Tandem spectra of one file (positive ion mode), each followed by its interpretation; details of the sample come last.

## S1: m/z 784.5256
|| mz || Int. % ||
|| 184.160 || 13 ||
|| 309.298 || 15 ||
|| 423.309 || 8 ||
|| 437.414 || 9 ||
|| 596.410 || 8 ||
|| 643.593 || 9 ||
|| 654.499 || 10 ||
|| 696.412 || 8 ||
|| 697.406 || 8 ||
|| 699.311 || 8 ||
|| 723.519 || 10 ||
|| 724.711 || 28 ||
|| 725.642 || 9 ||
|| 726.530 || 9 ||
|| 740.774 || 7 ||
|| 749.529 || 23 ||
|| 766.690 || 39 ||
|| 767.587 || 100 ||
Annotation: Best ion formula, uncertain: C46H75NO7P+. This scan alone may not settle the call. Much of the strong signal is not assigned to this ion. It comes off at 14.5 min.

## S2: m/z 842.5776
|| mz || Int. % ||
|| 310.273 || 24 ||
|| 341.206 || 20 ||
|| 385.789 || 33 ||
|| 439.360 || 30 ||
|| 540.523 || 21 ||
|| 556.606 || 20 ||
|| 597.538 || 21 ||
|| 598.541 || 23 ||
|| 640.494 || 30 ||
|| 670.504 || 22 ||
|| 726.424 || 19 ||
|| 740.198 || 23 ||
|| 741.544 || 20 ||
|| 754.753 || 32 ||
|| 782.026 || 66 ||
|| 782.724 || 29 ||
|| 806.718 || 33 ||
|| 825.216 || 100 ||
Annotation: Best ion formula, uncertain: C50H76N5O6+. Another ion of the same compound would help confirm this. It comes off at 14.6 min.

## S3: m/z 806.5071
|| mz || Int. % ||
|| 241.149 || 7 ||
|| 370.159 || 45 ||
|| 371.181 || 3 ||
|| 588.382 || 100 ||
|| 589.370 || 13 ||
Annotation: Ion C48H69N3NaO6+, likely [M+Na]+ of C48H69N3O6; structure open. Likely class: Benzene and substituted derivatives. This scan alone may not settle the call. It comes off at 14.6 min.
Candidates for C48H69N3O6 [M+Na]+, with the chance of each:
  Irganox 3114, CC(C)(C)c1cc(Cn2c(=O)n(Cc3cc(C(C)(C)C)c(O)c(C(C)(C)C)c3)c(=O)n(Cc3cc(C(C)(C)C)c(O)c(C(C)(C)C)c3)c2=O)cc(C(C)(C)C)c1O: 0.30
  not listed: 0.70
Annotated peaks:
  589.370: C41H49O3+
  370.159: C28H20N+

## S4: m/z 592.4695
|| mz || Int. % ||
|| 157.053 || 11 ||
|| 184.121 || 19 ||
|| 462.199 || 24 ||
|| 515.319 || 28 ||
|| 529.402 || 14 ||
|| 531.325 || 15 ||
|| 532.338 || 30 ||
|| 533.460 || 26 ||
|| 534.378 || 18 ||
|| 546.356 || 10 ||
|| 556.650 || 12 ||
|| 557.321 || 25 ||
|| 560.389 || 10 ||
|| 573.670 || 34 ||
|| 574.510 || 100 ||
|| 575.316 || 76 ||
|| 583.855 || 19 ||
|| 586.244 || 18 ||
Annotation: The ion is C32H67NO6P+. This scan alone may not settle the call. It comes off at 14.6 min.

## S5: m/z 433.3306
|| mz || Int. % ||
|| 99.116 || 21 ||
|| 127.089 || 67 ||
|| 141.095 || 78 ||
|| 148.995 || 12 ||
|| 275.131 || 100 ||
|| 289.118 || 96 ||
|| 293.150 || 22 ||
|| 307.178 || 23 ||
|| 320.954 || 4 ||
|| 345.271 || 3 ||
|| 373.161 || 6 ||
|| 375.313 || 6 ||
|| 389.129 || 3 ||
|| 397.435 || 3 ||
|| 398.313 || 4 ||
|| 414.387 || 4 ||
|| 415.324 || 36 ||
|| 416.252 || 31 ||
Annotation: Best ion formula, uncertain: C27H45O4+. Much of the strong signal is not assigned to this ion. It comes off at 14.7 min.

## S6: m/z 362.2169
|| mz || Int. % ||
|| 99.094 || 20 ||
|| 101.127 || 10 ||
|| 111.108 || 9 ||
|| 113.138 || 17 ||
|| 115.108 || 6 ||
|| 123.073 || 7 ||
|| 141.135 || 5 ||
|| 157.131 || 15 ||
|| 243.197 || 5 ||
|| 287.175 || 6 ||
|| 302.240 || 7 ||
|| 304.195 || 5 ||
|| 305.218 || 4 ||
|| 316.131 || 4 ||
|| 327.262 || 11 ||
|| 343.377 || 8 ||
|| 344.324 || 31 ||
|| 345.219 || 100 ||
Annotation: The ion is C17H32NO7+. This scan alone may not settle the call. It comes off at 14.8 min.

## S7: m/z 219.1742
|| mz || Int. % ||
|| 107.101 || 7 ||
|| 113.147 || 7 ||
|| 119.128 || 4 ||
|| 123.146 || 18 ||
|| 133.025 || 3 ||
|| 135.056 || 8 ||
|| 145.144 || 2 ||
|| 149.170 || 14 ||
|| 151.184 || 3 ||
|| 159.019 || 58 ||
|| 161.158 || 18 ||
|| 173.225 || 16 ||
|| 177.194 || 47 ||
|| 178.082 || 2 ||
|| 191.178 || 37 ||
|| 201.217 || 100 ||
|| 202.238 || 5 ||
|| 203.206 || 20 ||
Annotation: Best ion formula, uncertain: C15H23O+. This scan alone may not settle the call. Much of the strong signal is not assigned to this ion. It comes off at 14.8 min.

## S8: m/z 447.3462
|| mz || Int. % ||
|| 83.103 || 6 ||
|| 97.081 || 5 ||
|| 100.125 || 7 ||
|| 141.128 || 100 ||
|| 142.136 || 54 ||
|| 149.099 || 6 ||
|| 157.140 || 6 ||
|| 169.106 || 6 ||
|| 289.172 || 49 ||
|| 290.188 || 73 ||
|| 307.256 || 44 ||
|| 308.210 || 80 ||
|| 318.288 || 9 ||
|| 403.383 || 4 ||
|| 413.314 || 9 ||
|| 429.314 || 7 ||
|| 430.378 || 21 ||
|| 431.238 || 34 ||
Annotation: Best ion formula, uncertain: C28H47O4+. It comes off at 15.1 min.

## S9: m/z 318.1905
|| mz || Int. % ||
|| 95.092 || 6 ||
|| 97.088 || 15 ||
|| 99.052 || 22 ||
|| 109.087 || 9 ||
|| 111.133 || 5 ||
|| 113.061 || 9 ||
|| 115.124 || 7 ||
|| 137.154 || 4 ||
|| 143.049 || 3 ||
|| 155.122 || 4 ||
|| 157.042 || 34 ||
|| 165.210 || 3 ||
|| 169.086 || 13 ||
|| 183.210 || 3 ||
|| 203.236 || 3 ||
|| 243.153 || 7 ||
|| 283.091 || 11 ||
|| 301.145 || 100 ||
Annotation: The ion is C15H28NO6+. This scan alone may not settle the call. Much of the strong signal is not assigned to this ion. It comes off at 15.2 min.

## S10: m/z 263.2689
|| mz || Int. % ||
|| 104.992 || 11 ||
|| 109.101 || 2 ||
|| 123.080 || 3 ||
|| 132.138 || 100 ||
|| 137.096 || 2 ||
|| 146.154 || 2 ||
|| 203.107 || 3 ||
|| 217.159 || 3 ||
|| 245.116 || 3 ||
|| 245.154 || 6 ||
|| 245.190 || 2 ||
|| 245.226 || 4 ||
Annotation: Best ion formula, uncertain: C14H35N2O2+. It comes off at 15.2 min.
Annotated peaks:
  132.138: C7H18NO+ (C7H17NO lost)

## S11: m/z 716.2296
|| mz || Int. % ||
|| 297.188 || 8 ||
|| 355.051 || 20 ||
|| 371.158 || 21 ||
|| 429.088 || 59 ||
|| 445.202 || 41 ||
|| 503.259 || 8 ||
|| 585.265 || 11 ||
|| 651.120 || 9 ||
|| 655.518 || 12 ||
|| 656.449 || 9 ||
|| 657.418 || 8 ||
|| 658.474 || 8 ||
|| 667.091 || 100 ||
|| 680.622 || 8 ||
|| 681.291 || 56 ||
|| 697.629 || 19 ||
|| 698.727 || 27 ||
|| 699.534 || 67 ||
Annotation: Reads as siloxane background ion. This scan alone may not settle the call. It comes off at 15.3 min.

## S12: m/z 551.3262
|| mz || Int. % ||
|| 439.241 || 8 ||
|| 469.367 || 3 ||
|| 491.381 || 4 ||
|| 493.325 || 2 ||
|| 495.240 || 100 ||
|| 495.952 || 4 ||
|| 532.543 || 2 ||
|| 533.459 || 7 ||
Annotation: The ion is C34H48O4P+. This scan alone may not settle the call. Much of the strong signal is not assigned to this ion. It comes off at 15.3 min.

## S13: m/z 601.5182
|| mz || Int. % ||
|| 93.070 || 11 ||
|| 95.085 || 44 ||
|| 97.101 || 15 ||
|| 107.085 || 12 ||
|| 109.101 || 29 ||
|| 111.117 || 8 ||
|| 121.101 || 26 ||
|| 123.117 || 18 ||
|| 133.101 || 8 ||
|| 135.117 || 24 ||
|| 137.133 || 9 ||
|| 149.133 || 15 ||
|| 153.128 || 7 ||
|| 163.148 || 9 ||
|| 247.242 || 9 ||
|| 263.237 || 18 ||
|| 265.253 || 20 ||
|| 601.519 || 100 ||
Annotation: Ion C39H69O4+, likely [M+H-H2O]+ of C39H70O5; structure open. It comes off at 15.4 min.
Annotated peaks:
  601.519: C39H69O4+ precursor
  265.253: C18H33O+
  263.237: C18H31O+
  247.242: C18H31+
  163.148: C12H19+
  153.128: C10H17O+
  149.133: C11H17+
  137.133: C10H17+
  135.117: C10H15+
  133.101: C10H13+
  123.117: C9H15+
  121.101: C9H13+
  111.117: C8H15+
  109.101: C8H13+
  107.085: C8H11+
  97.101: C7H13+
  95.085: C7H11+
  93.070: C7H9+

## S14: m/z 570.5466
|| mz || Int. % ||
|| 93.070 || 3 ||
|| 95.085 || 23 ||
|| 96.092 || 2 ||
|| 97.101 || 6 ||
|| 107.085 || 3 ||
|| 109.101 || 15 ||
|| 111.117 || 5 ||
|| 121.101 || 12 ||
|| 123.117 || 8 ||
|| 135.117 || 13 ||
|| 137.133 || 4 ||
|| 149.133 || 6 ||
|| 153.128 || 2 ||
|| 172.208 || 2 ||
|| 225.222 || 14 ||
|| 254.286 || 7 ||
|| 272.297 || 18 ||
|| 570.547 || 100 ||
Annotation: Fragments with one fitting formula: 153.128 C10H17O+, 149.133 C11H17+, 137.133 C10H17+, 135.117 C10H15+, 123.117 C9H15+, 121.101 C9H13+, 111.117 C8H15+, 109.101 C8H13+, 107.085 C8H11+, 97.101 C7H13+, 95.085 C7H11+, 93.070 C7H9+. It comes off at 15.6 min.

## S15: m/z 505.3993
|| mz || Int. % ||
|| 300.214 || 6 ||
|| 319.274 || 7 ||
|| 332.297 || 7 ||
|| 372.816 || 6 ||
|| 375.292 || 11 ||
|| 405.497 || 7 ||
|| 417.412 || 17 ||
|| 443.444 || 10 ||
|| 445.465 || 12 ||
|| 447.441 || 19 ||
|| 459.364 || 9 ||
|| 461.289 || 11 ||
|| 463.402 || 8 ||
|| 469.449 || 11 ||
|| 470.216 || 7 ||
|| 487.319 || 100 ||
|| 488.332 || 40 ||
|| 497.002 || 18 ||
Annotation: Best ion formula, uncertain: C30H53N2O4+. This scan alone may not settle the call. It comes off at 15.6 min.

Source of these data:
Source: Homo sapiens
Instrument: LTQ Velos ETD
Study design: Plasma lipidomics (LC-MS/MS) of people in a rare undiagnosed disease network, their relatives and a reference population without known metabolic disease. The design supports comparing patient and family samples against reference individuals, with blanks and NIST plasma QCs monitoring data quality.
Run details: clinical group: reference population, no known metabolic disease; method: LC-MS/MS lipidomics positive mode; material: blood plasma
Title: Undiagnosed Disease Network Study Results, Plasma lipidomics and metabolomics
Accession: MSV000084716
